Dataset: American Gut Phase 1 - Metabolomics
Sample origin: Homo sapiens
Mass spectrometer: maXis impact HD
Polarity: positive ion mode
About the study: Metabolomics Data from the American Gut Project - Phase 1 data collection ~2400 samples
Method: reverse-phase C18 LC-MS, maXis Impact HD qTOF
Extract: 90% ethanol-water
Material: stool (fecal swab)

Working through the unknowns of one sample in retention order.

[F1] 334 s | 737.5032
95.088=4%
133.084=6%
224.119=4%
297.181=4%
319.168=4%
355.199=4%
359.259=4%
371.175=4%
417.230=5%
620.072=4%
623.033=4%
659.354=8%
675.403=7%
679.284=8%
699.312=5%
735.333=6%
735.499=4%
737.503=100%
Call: The ion is C36H74NaO13+. Another ion of the same compound would help confirm this.

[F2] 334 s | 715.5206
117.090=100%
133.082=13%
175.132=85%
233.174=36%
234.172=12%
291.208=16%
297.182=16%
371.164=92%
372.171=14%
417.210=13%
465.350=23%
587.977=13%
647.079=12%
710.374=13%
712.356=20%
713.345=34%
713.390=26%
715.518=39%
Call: C36H75O13+; most likely C36H74O13 as [M+H]+. No structure assigned.

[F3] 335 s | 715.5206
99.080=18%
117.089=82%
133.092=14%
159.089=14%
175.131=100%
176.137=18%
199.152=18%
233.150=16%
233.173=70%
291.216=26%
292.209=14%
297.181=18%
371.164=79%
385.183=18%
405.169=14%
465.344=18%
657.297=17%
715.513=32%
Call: The ion is C36H75O13+. A better scan would help confirm this. Some main peaks are unassigned, so the spectrum may be mixed.

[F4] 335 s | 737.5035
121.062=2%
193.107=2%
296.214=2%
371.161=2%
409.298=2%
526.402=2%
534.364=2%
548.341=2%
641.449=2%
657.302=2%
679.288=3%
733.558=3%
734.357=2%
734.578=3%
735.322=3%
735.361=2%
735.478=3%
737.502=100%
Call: The ion is C36H74NaO13+. Another ion of the same compound would help confirm this.

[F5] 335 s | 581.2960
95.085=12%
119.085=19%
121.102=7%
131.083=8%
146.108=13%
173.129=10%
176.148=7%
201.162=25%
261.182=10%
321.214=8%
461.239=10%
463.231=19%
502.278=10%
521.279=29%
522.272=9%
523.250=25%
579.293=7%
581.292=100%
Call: Best ion formula, uncertain: C28H46NaO11+. A better scan would help confirm this. Confidence 0.73.
Assigned peaks: 95.085: C7H11+; 119.085: C9H11+; 121.102: C9H13+; 146.108: C11H14+•; 201.162: C15H21+; 261.182: C15H26NaO2+; 461.239: C22H37O10+ (loss of C6H9NaO); 502.278: C25H42O10+•; 581.292: C28H46NaO11+ precursor

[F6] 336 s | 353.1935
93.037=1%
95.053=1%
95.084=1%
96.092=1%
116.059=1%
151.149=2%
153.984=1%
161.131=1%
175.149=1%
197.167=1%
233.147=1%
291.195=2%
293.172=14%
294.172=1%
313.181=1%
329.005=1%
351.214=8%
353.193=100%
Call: Best ion formula, uncertain: C17H30NaO6+. A better scan would help confirm this. Confidence 0.88.
Assigned peaks: 95.084: C7H11+; 151.149: C11H19+; 161.131: C12H17+ (loss of C5H13NaO6); 175.149: C13H19+ (loss of C4H11NaO6); 293.172: C15H26NaO4+ (loss of C2H4O2); 353.193: C17H30NaO6+ precursor

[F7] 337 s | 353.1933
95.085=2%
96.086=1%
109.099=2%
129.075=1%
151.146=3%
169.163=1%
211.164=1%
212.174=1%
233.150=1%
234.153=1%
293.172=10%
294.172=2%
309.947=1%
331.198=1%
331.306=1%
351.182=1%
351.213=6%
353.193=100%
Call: The ion is C17H30NaO6+. A better scan would help confirm this. Confidence 0.93.
Assigned peaks: 95.085: C7H11+; 233.150: C13H22NaO2+ (loss of C4H8O4); 293.172: C15H26NaO4+ (loss of C2H4O2); 353.193: C17H30NaO6+ precursor

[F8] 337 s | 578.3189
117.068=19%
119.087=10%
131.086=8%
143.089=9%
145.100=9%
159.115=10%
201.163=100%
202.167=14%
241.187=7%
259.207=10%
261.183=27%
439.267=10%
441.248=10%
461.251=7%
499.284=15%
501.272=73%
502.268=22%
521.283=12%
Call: Best ion formula, uncertain: C27H48NO12+. Confidence 0.67.
Assigned peaks: 131.086: C10H11+; 145.100: C11H13+; 201.163: C15H21+; 259.207: C18H27O+; 261.183: C17H25O2+; 439.267: C24H39O7+ (loss of C3H9NO5); 441.248: C23H37O8+ (loss of C4H11NO4); 461.251: C26H37O7+ (loss of CH11NO5); 501.272: C25H41O10+ (loss of C2H7NO2); 521.283: C24H43NO11+•

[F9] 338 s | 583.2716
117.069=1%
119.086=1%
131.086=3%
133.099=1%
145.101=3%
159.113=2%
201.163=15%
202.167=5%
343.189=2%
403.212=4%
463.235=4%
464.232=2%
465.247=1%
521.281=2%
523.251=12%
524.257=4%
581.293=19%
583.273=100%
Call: Best ion formula, uncertain: C27H44NaO12+. A better scan would help confirm this. Confidence 0.86.
Assigned peaks: 117.069: C9H9+; 119.086: C9H11+; 131.086: C10H11+; 145.101: C11H13+; 201.163: C15H21+; 343.189: C19H28NaO4+; 523.251: C25H40NaO10+ (loss of C2H4O2); 583.273: C27H44NaO12+ precursor

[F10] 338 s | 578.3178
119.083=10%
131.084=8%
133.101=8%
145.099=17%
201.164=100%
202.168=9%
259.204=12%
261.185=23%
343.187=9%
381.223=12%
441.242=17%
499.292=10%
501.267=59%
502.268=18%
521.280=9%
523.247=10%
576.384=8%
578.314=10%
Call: Best ion formula, uncertain: C27H48NO12+. A better scan would help confirm this. Confidence 0.85.
Assigned peaks: 133.101: C10H13+; 201.164: C15H21+; 259.204: C18H27O+; 261.185: C17H25O2+; 499.292: C26H43O9+ (loss of CH5NO3); 501.267: C25H41O10+ (loss of C2H7NO2); 578.314: C27H48NO12+ precursor

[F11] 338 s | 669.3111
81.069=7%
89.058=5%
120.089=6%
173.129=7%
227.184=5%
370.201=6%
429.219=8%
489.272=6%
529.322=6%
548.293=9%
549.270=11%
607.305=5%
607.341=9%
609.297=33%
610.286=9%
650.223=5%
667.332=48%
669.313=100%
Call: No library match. Formula: undetermined. Low-mass fragments fit 81.069 C6H9+.

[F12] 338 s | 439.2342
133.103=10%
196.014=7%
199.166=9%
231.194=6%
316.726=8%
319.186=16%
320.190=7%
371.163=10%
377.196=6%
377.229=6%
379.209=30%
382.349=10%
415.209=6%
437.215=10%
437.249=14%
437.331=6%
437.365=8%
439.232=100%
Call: Best ion formula, uncertain: C23H35O8+. A better scan would help confirm this.

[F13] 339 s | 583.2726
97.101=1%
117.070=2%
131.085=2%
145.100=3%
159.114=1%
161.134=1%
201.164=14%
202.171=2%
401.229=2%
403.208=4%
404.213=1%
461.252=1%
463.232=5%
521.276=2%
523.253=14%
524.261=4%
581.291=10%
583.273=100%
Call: Best ion formula, uncertain: C27H44NaO12+. A better scan would help confirm this. Confidence 0.84.
Assigned peaks: 97.101: C7H13+; 117.070: C9H9+; 131.085: C10H11+; 145.100: C11H13+; 201.164: C15H21+; 202.171: C15H22+•; 403.208: C21H32NaO6+ (loss of C6H12O6); 583.273: C27H44NaO12+ precursor

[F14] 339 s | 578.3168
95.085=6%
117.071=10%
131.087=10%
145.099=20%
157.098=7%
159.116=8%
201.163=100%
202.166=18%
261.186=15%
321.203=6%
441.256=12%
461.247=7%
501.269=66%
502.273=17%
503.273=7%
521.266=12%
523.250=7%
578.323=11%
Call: Best ion formula, uncertain: C27H48NO12+. Confidence 0.67.
Assigned peaks: 95.085: C7H11+; 159.116: C12H15+; 201.163: C15H21+; 501.269: C25H41O10+ (loss of C2H7NO2)

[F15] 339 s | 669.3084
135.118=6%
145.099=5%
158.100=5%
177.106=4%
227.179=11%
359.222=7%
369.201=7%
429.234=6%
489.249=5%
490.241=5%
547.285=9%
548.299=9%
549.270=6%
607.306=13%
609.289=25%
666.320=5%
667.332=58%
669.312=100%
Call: Best ion formula, uncertain: C31H50NaO14+. A better scan would help confirm this. Confidence 0.88.
Assigned peaks: 227.179: C17H23+; 359.222: C22H31O4+; 369.201: C21H30NaO4+; 429.234: C18H37O11+; 547.285: C28H44NaO9+ (loss of C3H6O5); 549.270: C29H41O10+ (loss of C2H9NaO4); 607.306: C30H48NaO11+ (loss of CH2O3); 669.312: C31H50NaO14+ precursor

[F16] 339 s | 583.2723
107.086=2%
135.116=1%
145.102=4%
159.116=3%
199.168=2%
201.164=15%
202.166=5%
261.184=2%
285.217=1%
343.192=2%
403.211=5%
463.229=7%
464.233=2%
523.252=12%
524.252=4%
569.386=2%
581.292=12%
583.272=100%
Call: Best ion formula, uncertain: C27H44NaO12+. A better scan would help confirm this. Confidence 0.86.
Assigned peaks: 107.086: C8H11+; 135.116: C10H15+; 159.116: C12H15+; 199.168: C12H23O2+; 201.164: C15H21+; 261.184: C17H25O2+; 285.217: C18H30NaO+; 583.272: C27H44NaO12+ precursor

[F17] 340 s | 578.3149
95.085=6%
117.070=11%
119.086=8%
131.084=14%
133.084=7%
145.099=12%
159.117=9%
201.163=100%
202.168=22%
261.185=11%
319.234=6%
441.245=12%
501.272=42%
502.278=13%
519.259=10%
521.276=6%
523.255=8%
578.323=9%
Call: Best ion formula, uncertain: C27H48NO12+. Confidence 0.67.
Assigned peaks: 95.085: C7H11+; 117.070: C9H9+; 119.086: C9H11+; 159.117: C12H15+; 201.163: C15H21+; 261.185: C17H25O2+; 441.245: C23H37O8+ (loss of C4H11NO4); 578.323: C27H48NO12+ precursor

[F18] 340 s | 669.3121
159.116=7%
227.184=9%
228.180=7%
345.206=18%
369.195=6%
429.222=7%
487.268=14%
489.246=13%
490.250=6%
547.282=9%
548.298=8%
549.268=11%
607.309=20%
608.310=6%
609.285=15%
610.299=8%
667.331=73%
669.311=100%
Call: Best ion formula, uncertain: C31H50NaO14+. A better scan would help confirm this. Confidence 0.79.
Assigned peaks: 159.116: C12H15+; 345.206: C21H29O4+; 429.222: C23H34NaO6+; 489.246: C25H38NaO8+ (loss of C6H12O6); 607.309: C30H48NaO11+ (loss of CH2O3); 609.285: C29H46NaO12+ (loss of C2H4O2); 610.299: C31H46O12+•; 669.311: C31H50NaO14+ precursor

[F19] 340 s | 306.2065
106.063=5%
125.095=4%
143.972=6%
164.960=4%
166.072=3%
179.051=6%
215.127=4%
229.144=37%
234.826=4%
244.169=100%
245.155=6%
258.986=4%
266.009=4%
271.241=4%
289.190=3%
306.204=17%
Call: C18H28NO3+; most likely C18H27NO3 as [M+H]+. No structure assigned. A better scan would help confirm this. Confidence 0.82.
Assigned peaks: 244.169: C16H22NO+ (loss of C2H6O2); 306.204: C18H28NO3+ precursor
Chance of each structure for C18H27NO3 [M+H]+: Droxypropine, CCC(=O)C1(c2ccccc2)CCN(CCOCCO)CC1 38%; other 62%

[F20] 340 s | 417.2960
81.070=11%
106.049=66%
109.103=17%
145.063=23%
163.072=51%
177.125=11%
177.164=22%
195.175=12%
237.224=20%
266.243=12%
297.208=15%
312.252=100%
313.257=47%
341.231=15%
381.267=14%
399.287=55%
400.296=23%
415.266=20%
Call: C21H41N2O6+; most likely C21H40N2O6 as [M+H]+. No structure assigned. A better scan would help confirm this. Confidence 0.85.
Assigned peaks: 81.070: C6H9+; 106.049: C3H8NO3+; 163.072: C5H11N2O4+; 177.164: C13H21+; 195.175: C13H23O+; 297.208: C20H27NO+•; 312.252: C18H34NO3+ (loss of C3H7NO3); 341.231: C19H33O5+ (loss of C2H8N2O)
Chance of each structure for C21H40N2O6 [M+H]+: CCCCCCCCCCCCCC(O)CC(=O)NCC(=O)NC(CO)C(=O)O (in silico) 13%; CC(C)CCCCCCCCCCC(O)CC(=O)NCC(=O)NC(CO)C(=O)O (in silico) 3%; other 84%

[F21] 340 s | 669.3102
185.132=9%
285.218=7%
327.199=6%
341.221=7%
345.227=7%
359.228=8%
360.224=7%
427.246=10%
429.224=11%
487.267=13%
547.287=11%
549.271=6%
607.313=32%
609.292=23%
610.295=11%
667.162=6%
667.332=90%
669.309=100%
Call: Best ion formula, uncertain: C31H50NaO14+. A better scan would help confirm this.

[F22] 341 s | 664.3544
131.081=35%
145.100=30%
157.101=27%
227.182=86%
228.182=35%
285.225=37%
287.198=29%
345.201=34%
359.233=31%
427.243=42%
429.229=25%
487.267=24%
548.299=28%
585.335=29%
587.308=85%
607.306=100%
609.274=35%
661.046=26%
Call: Best ion formula, uncertain: C31H54NO14+. A better scan would help confirm this.

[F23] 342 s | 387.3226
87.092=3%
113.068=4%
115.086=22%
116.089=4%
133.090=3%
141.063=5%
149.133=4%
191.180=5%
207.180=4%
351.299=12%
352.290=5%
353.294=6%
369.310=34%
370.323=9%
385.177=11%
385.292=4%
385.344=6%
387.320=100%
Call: Tentatively 3-hydroxyhexadecanoyl ornithine, CCCCCCCCCCCCCC(O)CC(=O)NC(CCCN)C(=O)O or a related isomer (C21H42N2O4, [M+H]+). Confidence 0.65.
Assigned peaks: 87.092: C4H11N2+; 115.086: C5H11N2O+; 191.180: C14H23+ (loss of C7H20N2O4); 351.299: C21H39N2O2+ (loss of 2 H2O); 369.310: C21H41N2O3+ (loss of H2O); 387.320: C21H43N2O4+ precursor

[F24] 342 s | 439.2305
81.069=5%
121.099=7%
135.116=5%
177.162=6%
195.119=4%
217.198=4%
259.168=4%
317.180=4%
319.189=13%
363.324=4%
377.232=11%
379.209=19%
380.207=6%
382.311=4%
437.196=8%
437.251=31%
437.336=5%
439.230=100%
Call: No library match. Formula: undetermined. Neutral losses: C2H4O2 to 379.209, C6H12O6 to 259.168. Low-mass fragments fit 135.116 C10H15+.

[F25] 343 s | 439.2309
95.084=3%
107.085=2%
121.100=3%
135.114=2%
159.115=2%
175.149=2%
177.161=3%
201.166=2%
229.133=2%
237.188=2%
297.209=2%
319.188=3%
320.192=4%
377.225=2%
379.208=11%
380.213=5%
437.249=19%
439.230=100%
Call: Best ion formula, uncertain: C21H36NaO8+. A better scan would help confirm this.
